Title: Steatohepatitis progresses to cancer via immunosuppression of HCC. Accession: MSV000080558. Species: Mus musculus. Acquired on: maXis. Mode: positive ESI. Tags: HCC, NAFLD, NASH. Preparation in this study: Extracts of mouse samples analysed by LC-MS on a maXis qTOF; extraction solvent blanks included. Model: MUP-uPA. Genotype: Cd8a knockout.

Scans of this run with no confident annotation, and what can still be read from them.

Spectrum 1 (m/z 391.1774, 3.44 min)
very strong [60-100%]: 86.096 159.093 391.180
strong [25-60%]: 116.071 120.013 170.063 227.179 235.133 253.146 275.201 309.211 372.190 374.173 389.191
Ion formula probably C22H23N4O3+. This scan alone may not settle the call.

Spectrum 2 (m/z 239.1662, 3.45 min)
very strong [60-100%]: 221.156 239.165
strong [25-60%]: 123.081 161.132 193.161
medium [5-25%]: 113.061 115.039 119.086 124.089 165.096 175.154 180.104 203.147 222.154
Ion formula probably C14H23O3+.

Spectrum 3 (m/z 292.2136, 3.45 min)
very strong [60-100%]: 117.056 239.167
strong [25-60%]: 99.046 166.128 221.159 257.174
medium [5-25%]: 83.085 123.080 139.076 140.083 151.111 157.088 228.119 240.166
Ion formula probably C14H30NO5+.

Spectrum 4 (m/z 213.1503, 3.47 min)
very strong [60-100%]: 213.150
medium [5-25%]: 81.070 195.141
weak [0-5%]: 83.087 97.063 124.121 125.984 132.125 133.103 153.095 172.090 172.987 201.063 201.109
Ion formula C12H21O3+; adduct and structure open. This scan alone may not settle the call.

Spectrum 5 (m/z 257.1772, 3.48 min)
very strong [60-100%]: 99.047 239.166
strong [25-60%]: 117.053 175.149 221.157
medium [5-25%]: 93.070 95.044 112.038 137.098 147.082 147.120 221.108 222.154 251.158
Ion formula probably C14H25O4+. This ion alone may not settle the call. Some main peaks are unassigned, so the spectrum may be mixed.

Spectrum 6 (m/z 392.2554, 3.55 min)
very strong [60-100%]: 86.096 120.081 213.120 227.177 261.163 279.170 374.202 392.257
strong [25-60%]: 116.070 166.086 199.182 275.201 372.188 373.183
Fragments: 279.170 C15H23N2O3+, 227.177 C12H23N2O2+, 86.096 C5H12N+. Ion formula probably C21H34N3O4+.
Structure candidates for C21H33N3O4 [M+H]+, most likely first: Leu-Leu-Phe, CC(C)CC(N)C(=O)NC(CC(C)C)C(=O)NC(Cc1ccccc1)C(=O)O: 0.15; Leu-Phe-Leu, CC(C)CC(N)C(=O)NC(Cc1ccccc1)C(=O)NC(CC(C)C)C(=O)O: 0.05; Ile-Leu-Phe, CCC(C)C(N)C(=O)NC(CC(C)C)C(=O)NC(Cc1ccccc1)C(=O)O: 0.04; Leu-Ile-Phe, CCC(C)C(NC(=O)C(N)CC(C)C)C(=O)NC(Cc1ccccc1)C(=O)O: 0.04; Ile-Phe-Leu, CCC(C)C(N)C(=O)NC(Cc1ccccc1)C(=O)NC(CC(C)C)C(=O)O: 0.04; not listed: 0.68

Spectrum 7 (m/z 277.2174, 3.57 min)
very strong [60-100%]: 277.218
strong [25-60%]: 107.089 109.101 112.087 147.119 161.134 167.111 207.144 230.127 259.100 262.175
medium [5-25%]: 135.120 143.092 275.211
Ion formula probably C18H29O2+. This scan alone may not settle the call. Some main peaks are unassigned, so the spectrum may be mixed.

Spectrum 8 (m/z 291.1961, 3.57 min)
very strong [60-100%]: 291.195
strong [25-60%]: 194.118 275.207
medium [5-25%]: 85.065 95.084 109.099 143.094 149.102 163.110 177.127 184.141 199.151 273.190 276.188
Ion formula probably C18H27O3+. This scan alone may not settle the call.

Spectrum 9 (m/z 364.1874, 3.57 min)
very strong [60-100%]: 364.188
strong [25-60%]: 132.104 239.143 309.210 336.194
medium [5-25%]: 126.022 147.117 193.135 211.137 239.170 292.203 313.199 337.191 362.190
Ion formula probably C18H26N3O5+. This scan alone may not settle the call.

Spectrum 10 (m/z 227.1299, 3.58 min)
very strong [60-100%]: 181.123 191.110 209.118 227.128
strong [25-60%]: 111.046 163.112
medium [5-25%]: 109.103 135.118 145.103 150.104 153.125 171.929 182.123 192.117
Ion formula probably C12H19O4+.

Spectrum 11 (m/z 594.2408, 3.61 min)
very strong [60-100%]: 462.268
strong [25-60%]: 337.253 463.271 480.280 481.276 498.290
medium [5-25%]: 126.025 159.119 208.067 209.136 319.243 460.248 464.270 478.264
Ion C26H44NO10S2+, likely [M+H]+ of C26H43NO10S2; structure open. This scan alone may not settle the call.

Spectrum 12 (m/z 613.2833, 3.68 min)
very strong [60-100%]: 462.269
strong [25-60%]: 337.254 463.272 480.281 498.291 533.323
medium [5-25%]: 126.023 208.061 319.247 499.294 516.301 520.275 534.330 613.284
Tentatively 3-Sulfocholyltaurine, CC(CCC(=O)NCCS(=O)(=O)O)C1CCC2C3C(O)CC4CC(OS(=O)(=O)O)CCC4(C)C3CC(O)C12C or a related isomer (C26H45NO10S2, [M+NH4]+). Likely class: Steroids and steroid derivatives.
Structure candidates for C26H45NO10S2 [M+NH4]+, most likely first: 3-Sulfocholyltaurine, CC(CCC(=O)NCCS(=O)(=O)O)C1CCC2C3C(O)CC4CC(OS(=O)(=O)O)CCC4(C)C3CC(O)C12C: 0.28; CC(CCC(=O)NCCS(=O)(=O)O)C1CCC2C3C(OS(=O)(=O)O)CC4CC(O)CCC4(C)C3CC(O)C12C: 0.14; CC(CCC(=O)NCCS(=O)(=O)O)C1CCC2C3C(O)CC4CC(O)CCC4(C)C3CC(OS(=O)(=O)O)C12C (in silico): 0.03; not listed: 0.55

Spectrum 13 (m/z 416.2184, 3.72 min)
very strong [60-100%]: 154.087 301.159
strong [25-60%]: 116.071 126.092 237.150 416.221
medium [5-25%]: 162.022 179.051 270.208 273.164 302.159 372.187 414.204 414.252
Ion formula probably C22H30N3O5+. This scan alone may not settle the call.

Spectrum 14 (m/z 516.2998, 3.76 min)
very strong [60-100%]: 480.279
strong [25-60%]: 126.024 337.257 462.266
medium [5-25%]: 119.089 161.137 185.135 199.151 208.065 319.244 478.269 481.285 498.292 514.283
Tentatively taurohyocholic acid, CC(CCC(=O)NCCS(=O)(=O)O)C1CCC2C3C(O)C(O)C4CC(O)CCC4(C)C3CCC12C (C26H45NO7S, [M+H]+).
Structure candidates for C26H45NO7S [M+H]+, most likely first: taurohyocholic acid, CC(CCC(=O)NCCS(=O)(=O)O)C1CCC2C3C(O)C(O)C4CC(O)CCC4(C)C3CCC12C: 0.53; CC(CCC(=O)NCCS(=O)(=O)O)C1CCC2C3CC(O)C4CC(O)CCC4(C)C3CC(O)C12C: 0.07; CC(CCC(=O)NCCS(=O)(=O)O)C1CCC2C3(O)CCC4CC(O)CCC4(C)C3CC(O)C12C: 0.05; not listed: 0.35

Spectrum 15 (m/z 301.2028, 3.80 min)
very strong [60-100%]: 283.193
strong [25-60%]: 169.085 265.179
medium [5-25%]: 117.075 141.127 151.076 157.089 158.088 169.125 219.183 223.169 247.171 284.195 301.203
Ion C16H29O5+, likely [M+H]+ of C16H28O5; structure open.
Structure candidates for C16H28O5 [M+H]+, most likely first: CCCCCC(=O)CCC1C(O)CC(O)C1CCC(=O)O: 0.20; not listed: 0.80

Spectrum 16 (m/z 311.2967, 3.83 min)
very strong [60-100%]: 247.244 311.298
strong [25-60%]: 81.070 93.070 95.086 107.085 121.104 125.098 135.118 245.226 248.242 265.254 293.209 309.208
Fragment formulas: 265.254 C18H33O+, 247.244 C18H31+, 135.118 C10H15+, 125.098 C8H13O+, 95.086 C7H11+, 81.070 C6H9+. Ion C20H39O2+, likely [M+H]+ of C20H38O2; structure open.

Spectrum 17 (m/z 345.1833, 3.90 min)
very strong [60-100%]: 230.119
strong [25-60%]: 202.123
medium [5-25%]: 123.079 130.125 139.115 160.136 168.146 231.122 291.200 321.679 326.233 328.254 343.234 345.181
Ion C19H25N2O4+, likely [M+H]+ of C19H24N2O4; structure open. This scan alone may not settle the call.

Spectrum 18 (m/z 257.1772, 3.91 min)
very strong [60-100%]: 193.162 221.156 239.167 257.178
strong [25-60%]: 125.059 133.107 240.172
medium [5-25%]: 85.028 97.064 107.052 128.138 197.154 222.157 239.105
Fragments: 239.167 C14H23O3+, 221.156 C14H21O2+, 193.162 C13H21O+. Ion C14H25O4+, likely [M+H]+ of C14H24O4; structure open.

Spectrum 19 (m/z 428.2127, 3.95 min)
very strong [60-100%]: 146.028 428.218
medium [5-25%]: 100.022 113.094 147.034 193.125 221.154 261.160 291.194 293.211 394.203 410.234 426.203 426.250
Ion formula probably C17H34NO11+. The call may need more than this one scan. Some main peaks are unassigned, so the spectrum may be mixed.

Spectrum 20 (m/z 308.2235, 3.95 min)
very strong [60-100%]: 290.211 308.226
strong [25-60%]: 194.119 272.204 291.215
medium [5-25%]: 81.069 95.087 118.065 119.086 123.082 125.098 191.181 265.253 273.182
Fragments: 290.211 C18H28NO2+, 272.204 C18H26NO+, 194.119 C11H16NO2+, 118.065 C8H8N+, 95.087 C7H11+, 81.069 C6H9+. Ion formula probably C18H30NO3+.

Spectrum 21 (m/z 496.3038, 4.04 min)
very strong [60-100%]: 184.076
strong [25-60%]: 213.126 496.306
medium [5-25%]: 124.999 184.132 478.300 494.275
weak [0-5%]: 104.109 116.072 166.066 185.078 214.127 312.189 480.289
Tentatively the lipid PC 15:0 (C23H46NO8P, [M+H]+). This scan alone may not settle the call.

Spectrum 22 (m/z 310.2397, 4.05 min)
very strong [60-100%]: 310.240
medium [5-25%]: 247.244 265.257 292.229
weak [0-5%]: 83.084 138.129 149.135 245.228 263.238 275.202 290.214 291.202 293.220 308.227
Ion formula probably C18H32NO3+. This scan alone may not settle the call.

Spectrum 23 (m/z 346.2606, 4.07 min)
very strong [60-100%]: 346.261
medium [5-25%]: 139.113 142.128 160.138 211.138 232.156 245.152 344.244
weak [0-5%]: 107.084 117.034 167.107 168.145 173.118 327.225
Ion formula probably C18H36NO5+. The call may need more than this one scan.

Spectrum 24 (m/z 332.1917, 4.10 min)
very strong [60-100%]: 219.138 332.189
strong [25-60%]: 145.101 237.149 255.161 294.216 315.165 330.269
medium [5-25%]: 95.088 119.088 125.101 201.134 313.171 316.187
Ion formula probably C16H30NO4S+. This scan alone may not settle the call.

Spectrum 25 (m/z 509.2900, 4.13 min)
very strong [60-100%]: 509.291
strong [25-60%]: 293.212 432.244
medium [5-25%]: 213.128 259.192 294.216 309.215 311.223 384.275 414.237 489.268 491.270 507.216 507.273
Ion C23H45N2O8S+, likely [M+H]+ of C23H44N2O8S; structure open. This scan alone may not settle the call.
Structure candidates for C23H44N2O8S [M+H]+, most likely first: C[N+](C)(C)CC(CC(=O)[O-])OC(=O)CCCCCCCCCCCCC(=O)NCCS(=O)(=O)O (in silico): 0.16; not listed: 0.84

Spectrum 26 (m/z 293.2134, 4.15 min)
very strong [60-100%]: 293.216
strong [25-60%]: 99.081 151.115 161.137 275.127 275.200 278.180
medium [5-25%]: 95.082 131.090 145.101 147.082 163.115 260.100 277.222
Ion formula probably C18H29O3+. This scan alone may not settle the call. Some main peaks are unassigned, so the spectrum may be mixed.

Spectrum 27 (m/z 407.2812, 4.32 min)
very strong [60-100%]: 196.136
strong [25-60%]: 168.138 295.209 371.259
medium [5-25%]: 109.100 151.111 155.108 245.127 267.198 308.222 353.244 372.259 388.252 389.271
Ion formula probably C24H39O5+. Some main peaks are unassigned, so the spectrum may be mixed.

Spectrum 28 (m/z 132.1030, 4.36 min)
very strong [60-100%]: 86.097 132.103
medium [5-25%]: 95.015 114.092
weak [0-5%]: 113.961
Ion C6H14NO2+, likely [M+H]+ of C6H13NO2; structure open.
Structure candidates for C6H13NO2 [M+H]+, most likely first: Isoleucine, CCC(C)C(N)C(=O)O: 0.30; Leucine, CC(C)CC(N)C(=O)O: 0.05; not listed: 0.65

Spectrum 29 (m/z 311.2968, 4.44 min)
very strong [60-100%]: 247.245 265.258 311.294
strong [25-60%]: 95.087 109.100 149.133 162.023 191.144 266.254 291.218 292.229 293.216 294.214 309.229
Peaks explained: 247.245 C18H31+, 149.133 C11H17+, 109.100 C8H13+. Ion formula probably C20H39O2+.
